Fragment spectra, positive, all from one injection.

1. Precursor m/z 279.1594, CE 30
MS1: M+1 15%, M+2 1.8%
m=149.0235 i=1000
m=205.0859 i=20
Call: [M+H]+ of C16H22O4; a weak lead is Dibutyl phthalate, CCCCOC(=O)c1ccccc1C(=O)OCCCC or something close to it. Estimated probability 0.61. It comes off at 311 s.
Possible structures for C16H22O4 [M+H]+ (probability): Dibutyl phthalate, CCCCOC(=O)c1ccccc1C(=O)OCCCC: 48% | Diisobutyl phthalate, CC(C)COC(=O)c1ccccc1C(=O)OCC(C)C: 7% | Octyl hydrogen phthalate, CCCCCCCCOC(=O)c1ccccc1C(=O)O: 5% | MEHP, CCCCC(CC)COC(=O)c1ccccc1C(=O)O: 4% | something else: 36%

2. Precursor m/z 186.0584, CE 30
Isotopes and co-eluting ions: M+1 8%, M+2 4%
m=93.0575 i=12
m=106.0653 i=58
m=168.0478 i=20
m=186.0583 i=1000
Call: Precursor loses H2O to 168.0478. Ion formula probably C8H12NO2S+. This spectrum alone may not be enough to confirm it. Estimated probability 0.78. It comes off at 313 s.

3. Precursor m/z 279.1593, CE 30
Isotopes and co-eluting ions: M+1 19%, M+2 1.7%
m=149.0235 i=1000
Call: [M+H]+ of C16H22O4; a weak lead is Dibutyl phthalate, CCCCOC(=O)c1ccccc1C(=O)OCCCC or something close to it. Class: Benzene and substituted derivatives. Estimated probability 0.61. It comes off at 314 s.
Possible structures for C16H22O4 [M+H]+ (probability): Dibutyl phthalate, CCCCOC(=O)c1ccccc1C(=O)OCCCC: 47% | Diisobutyl phthalate, CC(C)COC(=O)c1ccccc1C(=O)OCC(C)C: 7% | Octyl hydrogen phthalate, CCCCCCCCOC(=O)c1ccccc1C(=O)O: 6% | MEHP, CCCCC(CC)COC(=O)c1ccccc1C(=O)O: 4% | something else: 36%

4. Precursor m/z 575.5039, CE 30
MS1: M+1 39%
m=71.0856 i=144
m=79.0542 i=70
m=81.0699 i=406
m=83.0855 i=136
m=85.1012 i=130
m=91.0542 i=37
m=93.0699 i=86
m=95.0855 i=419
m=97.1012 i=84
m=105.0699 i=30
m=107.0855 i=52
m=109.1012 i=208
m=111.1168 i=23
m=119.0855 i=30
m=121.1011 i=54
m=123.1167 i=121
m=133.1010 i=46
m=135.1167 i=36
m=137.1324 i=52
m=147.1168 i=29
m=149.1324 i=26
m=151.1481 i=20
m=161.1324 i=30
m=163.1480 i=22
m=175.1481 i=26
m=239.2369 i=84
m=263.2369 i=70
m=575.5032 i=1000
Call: Ion formula probably C37H67O4+. This spectrum alone may not be enough to confirm it. Estimated probability 0.67. It comes off at 307 s.

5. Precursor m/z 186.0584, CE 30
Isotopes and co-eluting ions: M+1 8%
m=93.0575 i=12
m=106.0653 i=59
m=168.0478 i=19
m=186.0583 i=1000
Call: Precursor loses H2O to 168.0478. Ion formula probably C8H12NO2S+. This spectrum alone may not be enough to confirm it. Estimated probability 0.73. It comes off at 310 s.

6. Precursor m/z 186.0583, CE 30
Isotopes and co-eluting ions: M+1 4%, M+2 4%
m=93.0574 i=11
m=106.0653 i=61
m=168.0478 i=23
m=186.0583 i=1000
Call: Precursor loses H2O to 168.0478. Ion formula probably C8H12NO2S+. This spectrum alone may not be enough to confirm it. Estimated probability 0.73. It comes off at 303 s.

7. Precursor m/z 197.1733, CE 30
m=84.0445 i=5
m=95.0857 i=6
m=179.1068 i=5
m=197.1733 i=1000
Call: The ion is C12H22NO+. What was isolated is the M+1 isotope of that ion. Estimated probability 0.97. It comes off at 310 s.

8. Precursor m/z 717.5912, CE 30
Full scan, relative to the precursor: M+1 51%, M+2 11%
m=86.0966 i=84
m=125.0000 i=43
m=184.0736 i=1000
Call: Tentatively the lipid SM 35:1;O2 (C40H82N2O6P, [M]+). Estimated probability 0.54. It comes off at 298 s.

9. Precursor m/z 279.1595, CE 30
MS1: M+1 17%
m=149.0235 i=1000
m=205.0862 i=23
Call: [M+H]+ of C16H22O4; a weak lead is Dibutyl phthalate, CCCCOC(=O)c1ccccc1C(=O)OCCCC or something close to it. Class: Benzene and substituted derivatives. Estimated probability 0.64. It comes off at 309 s.
Possible structures for C16H22O4 [M+H]+ (probability): Dibutyl phthalate, CCCCOC(=O)c1ccccc1C(=O)OCCCC: 48% | Diisobutyl phthalate, CC(C)COC(=O)c1ccccc1C(=O)OCC(C)C: 7% | Octyl hydrogen phthalate, CCCCCCCCOC(=O)c1ccccc1C(=O)O: 5% | MEHP, CCCCC(CC)COC(=O)c1ccccc1C(=O)O: 4% | something else: 36%

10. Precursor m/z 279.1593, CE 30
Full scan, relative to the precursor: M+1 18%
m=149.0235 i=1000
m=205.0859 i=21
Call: [M+H]+ of C16H22O4; a weak lead is Dibutyl phthalate, CCCCOC(=O)c1ccccc1C(=O)OCCCC or something close to it. Estimated probability 0.62. It comes off at 303 s.
Possible structures for C16H22O4 [M+H]+ (probability): Dibutyl phthalate, CCCCOC(=O)c1ccccc1C(=O)OCCCC: 48% | Diisobutyl phthalate, CC(C)COC(=O)c1ccccc1C(=O)OCC(C)C: 7% | Octyl hydrogen phthalate, CCCCCCCCOC(=O)c1ccccc1C(=O)O: 5% | MEHP, CCCCC(CC)COC(=O)c1ccccc1C(=O)O: 4% | something else: 36%

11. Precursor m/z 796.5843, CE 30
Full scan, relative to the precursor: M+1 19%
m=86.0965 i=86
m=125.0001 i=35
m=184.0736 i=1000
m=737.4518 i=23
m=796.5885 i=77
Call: Fragments: 184.0736 C5H15NO4P+, 86.0965 C5H12N+. Ion formula probably C45H83NO8P+. Class: Glycerophospholipids. Estimated probability 0.88. It comes off at 298 s.

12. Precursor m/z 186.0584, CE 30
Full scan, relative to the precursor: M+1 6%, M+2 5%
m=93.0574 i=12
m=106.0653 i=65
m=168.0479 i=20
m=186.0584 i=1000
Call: Precursor loses H2O to 168.0479. Ion formula probably C8H12NO2S+. This spectrum alone may not be enough to confirm it. Estimated probability 0.73. It comes off at 305 s.

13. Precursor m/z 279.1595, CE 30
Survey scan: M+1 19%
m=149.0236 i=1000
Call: [M+H]+ of C16H22O4; a weak lead is Dibutyl phthalate, CCCCOC(=O)c1ccccc1C(=O)OCCCC or something close to it. Estimated probability 0.64. It comes off at 301 s.
Possible structures for C16H22O4 [M+H]+ (probability): Dibutyl phthalate, CCCCOC(=O)c1ccccc1C(=O)OCCCC: 47% | Diisobutyl phthalate, CC(C)COC(=O)c1ccccc1C(=O)OCC(C)C: 8% | Octyl hydrogen phthalate, CCCCCCCCOC(=O)c1ccccc1C(=O)O: 6% | MEHP, CCCCC(CC)COC(=O)c1ccccc1C(=O)O: 5% | something else: 34%

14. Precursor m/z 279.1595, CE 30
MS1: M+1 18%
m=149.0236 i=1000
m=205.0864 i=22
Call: [M+H]+ of C16H22O4; a weak lead is Dibutyl phthalate, CCCCOC(=O)c1ccccc1C(=O)OCCCC or something close to it. Estimated probability 0.64. It comes off at 299 s.
Possible structures for C16H22O4 [M+H]+ (probability): Dibutyl phthalate, CCCCOC(=O)c1ccccc1C(=O)OCCCC: 48% | Diisobutyl phthalate, CC(C)COC(=O)c1ccccc1C(=O)OCC(C)C: 7% | Octyl hydrogen phthalate, CCCCCCCCOC(=O)c1ccccc1C(=O)O: 5% | MEHP, CCCCC(CC)COC(=O)c1ccccc1C(=O)O: 4% | something else: 36%

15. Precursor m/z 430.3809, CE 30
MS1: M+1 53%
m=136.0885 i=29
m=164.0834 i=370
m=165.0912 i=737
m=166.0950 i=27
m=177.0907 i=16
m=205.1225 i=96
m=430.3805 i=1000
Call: Low-mass fragments fit 165.0912 C10H13O2+. No confident formula. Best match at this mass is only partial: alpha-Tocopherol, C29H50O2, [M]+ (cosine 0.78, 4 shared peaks). It comes off at 312 s.

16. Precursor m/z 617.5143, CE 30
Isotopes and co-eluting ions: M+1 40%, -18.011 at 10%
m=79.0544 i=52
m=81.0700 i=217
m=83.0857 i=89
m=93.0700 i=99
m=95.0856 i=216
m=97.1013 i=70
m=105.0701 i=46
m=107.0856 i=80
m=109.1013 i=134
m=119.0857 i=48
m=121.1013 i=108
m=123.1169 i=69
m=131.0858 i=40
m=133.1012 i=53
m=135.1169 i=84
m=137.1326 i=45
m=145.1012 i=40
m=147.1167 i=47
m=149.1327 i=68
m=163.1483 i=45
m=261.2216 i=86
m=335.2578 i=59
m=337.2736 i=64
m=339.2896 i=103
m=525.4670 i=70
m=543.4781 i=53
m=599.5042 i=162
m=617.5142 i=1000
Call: Precursor loses H2O to 599.5042. Ion formula probably C39H69O5+. Estimated probability 0.70. It comes off at 303 s.

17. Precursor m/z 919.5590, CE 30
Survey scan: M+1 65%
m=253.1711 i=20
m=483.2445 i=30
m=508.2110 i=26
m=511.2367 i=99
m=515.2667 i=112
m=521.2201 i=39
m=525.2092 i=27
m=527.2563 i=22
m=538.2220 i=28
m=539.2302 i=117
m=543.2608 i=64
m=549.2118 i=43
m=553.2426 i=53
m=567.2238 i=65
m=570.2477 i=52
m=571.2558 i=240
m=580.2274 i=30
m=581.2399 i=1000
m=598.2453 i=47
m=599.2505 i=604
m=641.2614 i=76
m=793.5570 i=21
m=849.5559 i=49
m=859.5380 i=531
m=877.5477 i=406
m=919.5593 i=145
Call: Precursor loses C2H2O to 877.5477, C2H4O2 to 859.5380. Ion formula probably C55H75N4O8+. Estimated probability 0.63. It comes off at 316 s.

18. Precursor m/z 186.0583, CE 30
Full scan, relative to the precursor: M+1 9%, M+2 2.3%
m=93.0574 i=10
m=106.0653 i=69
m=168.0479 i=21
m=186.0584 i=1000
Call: Precursor loses H2O to 168.0479. Ion formula probably C8H12NO2S+. This spectrum alone may not be enough to confirm it. Estimated probability 0.58. It comes off at 308 s.

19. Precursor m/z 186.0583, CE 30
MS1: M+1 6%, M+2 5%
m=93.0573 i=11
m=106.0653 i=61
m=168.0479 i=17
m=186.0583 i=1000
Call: Precursor loses H2O to 168.0479. Ion formula probably C8H12NO2S+. This spectrum alone may not be enough to confirm it. Estimated probability 0.73. It comes off at 316 s.

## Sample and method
Organism or sample type: Arabidopsis thaliana
Acquired on: Thermo Q Exactive HF hybrid Orbitrap
Run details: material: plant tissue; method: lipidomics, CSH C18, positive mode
Dataset: Arabidopsis Nit1 knockout metabolomics
